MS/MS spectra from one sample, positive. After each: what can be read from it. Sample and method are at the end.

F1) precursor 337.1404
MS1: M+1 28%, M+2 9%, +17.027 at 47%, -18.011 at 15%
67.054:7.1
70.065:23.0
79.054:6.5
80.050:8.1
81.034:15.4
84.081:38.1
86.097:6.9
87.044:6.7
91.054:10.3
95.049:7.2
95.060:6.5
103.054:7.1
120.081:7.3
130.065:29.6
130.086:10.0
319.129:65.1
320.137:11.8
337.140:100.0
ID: Precursor loses H2O to 319.129. Small ions: 130.086 C6H12NO2+, 130.065 C9H8N+, 120.081 C8H10N+, 103.054 C8H7+, 95.060 C5H7N2+, 95.049 C6H7O+, 91.054 C7H7+, 87.044 C4H7O2+, 86.097 C5H12N+, 84.081 C5H10N+, 81.034 C5H5O+, 80.050 C5H6N+, 79.054 C6H7+, 70.065 C4H8N+, 67.054 C5H7+. Retention time: 10.1 min. Collision energy 53.

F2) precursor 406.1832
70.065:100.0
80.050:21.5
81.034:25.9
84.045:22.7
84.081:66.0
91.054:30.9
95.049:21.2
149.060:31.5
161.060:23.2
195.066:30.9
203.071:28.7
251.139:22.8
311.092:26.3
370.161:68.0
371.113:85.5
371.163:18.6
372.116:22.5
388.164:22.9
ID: Precursor loses 2 H2O to 370.161. Small ions: 95.049 C6H7O+, 91.054 C7H7+, 84.081 C5H10N+, 84.045 C4H6NO+, 81.034 C5H5O+, 80.050 C5H6N+, 70.065 C4H8N+. The spectrum may be mixed. Retention time: 10.1 min. Collision energy 53.

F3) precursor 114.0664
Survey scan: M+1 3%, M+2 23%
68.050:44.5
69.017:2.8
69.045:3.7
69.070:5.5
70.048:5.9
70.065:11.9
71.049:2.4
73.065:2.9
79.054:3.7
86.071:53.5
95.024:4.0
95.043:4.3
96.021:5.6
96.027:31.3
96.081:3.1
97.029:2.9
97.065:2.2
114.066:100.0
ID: Ion C4H8N3O+, likely [M+H]+ of C4H7N3O; structure open. Retention time: 10.2 min. Collision energy 53.

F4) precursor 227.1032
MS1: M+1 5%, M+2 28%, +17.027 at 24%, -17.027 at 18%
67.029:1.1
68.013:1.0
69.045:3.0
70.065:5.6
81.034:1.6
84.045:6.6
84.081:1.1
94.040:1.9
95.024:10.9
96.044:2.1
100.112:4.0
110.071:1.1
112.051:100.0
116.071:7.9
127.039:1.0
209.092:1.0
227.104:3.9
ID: Ion C10H15N2O4+, likely [M+H]+ of C10H14N2O4; structure open. Retention time: 10.2 min. Collision energy 53.

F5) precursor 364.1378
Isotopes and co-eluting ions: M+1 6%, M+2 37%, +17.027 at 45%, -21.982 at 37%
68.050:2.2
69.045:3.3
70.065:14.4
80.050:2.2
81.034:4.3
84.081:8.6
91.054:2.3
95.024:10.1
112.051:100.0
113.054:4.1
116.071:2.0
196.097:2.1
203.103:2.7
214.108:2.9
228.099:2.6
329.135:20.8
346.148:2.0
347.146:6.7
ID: Small ions: 112.051 C4H6N3O+, 95.024 C4H3N2O+, 84.081 C5H10N+, 70.065 C4H8N+. Retention time: 10.2 min. Collision energy 53.

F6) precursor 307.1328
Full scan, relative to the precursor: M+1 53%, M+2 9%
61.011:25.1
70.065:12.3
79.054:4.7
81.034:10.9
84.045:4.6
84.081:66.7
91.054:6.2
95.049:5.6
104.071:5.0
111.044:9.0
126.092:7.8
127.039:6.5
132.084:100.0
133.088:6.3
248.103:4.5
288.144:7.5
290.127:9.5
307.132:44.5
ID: Small ions: 127.039 C6H7O3+, 126.092 C7H12NO+, 111.044 C6H7O2+, 95.049 C6H7O+, 91.054 C7H7+, 84.081 C5H10N+, 81.034 C5H5O+, 70.065 C4H8N+. Retention time: 10.2 min. Collision energy 53.

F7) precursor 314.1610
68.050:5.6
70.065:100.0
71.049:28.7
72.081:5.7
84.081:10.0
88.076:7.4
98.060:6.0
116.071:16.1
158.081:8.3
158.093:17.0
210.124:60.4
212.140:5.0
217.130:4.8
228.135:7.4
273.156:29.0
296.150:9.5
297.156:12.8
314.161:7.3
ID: Small ions: 158.093 C6H12N3O2+, 158.081 C7H12NO3+, 116.071 C5H10NO2+, 98.060 C5H8NO+, 88.076 C4H10NO+, 84.081 C5H10N+, 72.081 C4H10N+, 71.049 C4H7O+, 70.065 C4H8N+, 68.050 C4H6N+. The spectrum may be mixed. Retention time: 10.2 min. Collision energy 53.

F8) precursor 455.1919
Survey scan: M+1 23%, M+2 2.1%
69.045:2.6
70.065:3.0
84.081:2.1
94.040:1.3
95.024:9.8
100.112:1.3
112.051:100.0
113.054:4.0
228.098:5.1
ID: Small ions: 112.051 C4H6N3O+, 95.024 C4H3N2O+. Retention time: 10.2 min. Collision energy 53.

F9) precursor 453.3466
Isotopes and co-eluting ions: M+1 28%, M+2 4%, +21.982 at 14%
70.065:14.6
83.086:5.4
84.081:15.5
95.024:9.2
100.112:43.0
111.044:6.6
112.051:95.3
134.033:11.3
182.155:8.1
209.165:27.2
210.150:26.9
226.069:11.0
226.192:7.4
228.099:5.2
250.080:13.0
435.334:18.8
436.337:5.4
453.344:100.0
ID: Small ions: 112.051 C4H6N3O+, 111.044 C6H7O2+, 100.112 C6H14N+, 95.024 C4H3N2O+, 84.081 C5H10N+, 83.086 C6H11+, 70.065 C4H8N+. Retention time: 10.2 min. Collision energy 53.

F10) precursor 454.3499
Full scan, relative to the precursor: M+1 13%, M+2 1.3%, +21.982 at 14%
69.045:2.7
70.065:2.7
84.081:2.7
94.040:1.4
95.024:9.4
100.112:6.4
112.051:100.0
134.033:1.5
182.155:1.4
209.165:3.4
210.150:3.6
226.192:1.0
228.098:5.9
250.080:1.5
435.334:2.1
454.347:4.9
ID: Small ions: 112.051 C4H6N3O+, 100.112 C6H14N+, 95.024 C4H3N2O+. Tentative formulas, best first: C21H48N3O7+, score 0.11. Retention time: 10.2 min. Collision energy 53.

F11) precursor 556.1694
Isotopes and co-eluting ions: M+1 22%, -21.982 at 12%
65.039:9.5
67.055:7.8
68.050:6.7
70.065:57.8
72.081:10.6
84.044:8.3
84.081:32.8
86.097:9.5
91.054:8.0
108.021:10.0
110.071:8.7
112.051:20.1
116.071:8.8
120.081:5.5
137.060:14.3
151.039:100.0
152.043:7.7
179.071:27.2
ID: Small ions: 120.081 C8H10N+, 116.071 C5H10NO2+, 112.051 C4H6N3O+, 110.071 C5H8N3+, 91.054 C7H7+, 86.097 C5H12N+, 84.081 C5H10N+, 84.044 C4H6NO+, 72.081 C4H10N+, 70.065 C4H8N+, 68.050 C4H6N+, 67.055 C5H7+, 65.039 C5H5+. Tentative formulas, best first: C28H27N3NaO8+, score 0.20. Retention time: 10.2 min. Collision energy 53.

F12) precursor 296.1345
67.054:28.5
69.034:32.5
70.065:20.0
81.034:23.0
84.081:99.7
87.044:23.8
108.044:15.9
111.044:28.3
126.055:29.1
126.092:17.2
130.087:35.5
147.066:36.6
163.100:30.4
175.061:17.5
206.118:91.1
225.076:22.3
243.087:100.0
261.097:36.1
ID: Precursor loses H2O + NH3 to 261.097. Small ions: 147.066 C6H11O4+, 130.087 C6H12NO2+, 126.092 C7H12NO+, 87.044 C4H7O2+, 84.081 C5H10N+, 81.034 C5H5O+, 70.065 C4H8N+, 69.034 C4H5O+, 67.054 C5H7+. The spectrum may be mixed. Retention time: 10.2 min. Collision energy 53.

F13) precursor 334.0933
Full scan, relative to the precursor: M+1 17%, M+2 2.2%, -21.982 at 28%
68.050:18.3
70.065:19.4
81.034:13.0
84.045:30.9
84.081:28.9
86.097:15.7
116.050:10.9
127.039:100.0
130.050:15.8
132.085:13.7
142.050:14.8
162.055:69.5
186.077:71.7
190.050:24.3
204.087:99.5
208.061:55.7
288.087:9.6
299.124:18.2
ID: Tentative composition C16H16NO7+. Retention time: 10.2 min. Collision energy 53.
Chance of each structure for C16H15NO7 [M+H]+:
  CCOC(=O)C=CC(=O)OCC(=O)c1ccc2c(c1)NC(=O)CO2 (0.15)
  something else (0.85)
Annotated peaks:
  288.087: C15H14NO5+ loss of CH2O2
  208.061: C10H10NO4+
  190.050: C10H8NO3+
  186.077: C8H12NO4+
  162.055: C9H8NO2+
  142.050: C6H8NO3+
  130.050: C5H8NO3+
  127.039: C6H7O3+
  116.050: C8H6N+
  84.081: C5H10N+
  84.045: C4H6NO+
  81.034: C5H5O+
  70.065: C4H8N+
  68.050: C4H6N+

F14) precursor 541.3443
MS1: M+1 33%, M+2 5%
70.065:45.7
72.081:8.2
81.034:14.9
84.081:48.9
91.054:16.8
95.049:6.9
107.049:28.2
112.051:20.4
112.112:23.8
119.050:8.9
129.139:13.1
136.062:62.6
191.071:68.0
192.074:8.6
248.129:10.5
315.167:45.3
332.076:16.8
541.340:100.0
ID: Small ions: 136.062 C5H6N5+, 129.139 C7H17N2+, 112.112 C7H14N+, 112.051 C4H6N3O+, 107.049 C7H7O+, 95.049 C6H7O+, 91.054 C7H7+, 84.081 C5H10N+, 81.034 C5H5O+, 72.081 C4H10N+, 70.065 C4H8N+. Retention time: 10.3 min. Collision energy 53.

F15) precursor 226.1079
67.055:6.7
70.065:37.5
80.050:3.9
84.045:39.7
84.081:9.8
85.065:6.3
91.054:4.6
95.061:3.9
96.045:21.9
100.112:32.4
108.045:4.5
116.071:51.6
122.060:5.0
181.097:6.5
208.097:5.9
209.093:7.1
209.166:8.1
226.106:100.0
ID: Ion C11H16NO4+, likely [M+H]+ of C11H15NO4; structure open. The spectrum may be mixed. Retention time: 10.3 min. Collision energy 53.
Annotated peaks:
  226.106: C11H16NO4+ (precursor)
  208.097: C11H14NO3+ loss of H2O
  122.060: C7H8NO+
  116.071: C5H10NO2+
  108.045: C6H6NO+
  96.045: C5H6NO+
  91.054: C7H7+
  85.065: C5H9O+
  84.081: C5H10N+
  84.045: C4H6NO+
  80.050: C5H6N+
  70.065: C4H8N+
  67.055: C5H7+

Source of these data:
Source given for the study: Mus musculus
Acquired on: Thermo Q Exactive Orbitrap
Sample metadata: chromatography: HILIC; Merck SeQuant ZIC-pHILIC (150 x 2.1mm,5um); material: Feces
Dataset: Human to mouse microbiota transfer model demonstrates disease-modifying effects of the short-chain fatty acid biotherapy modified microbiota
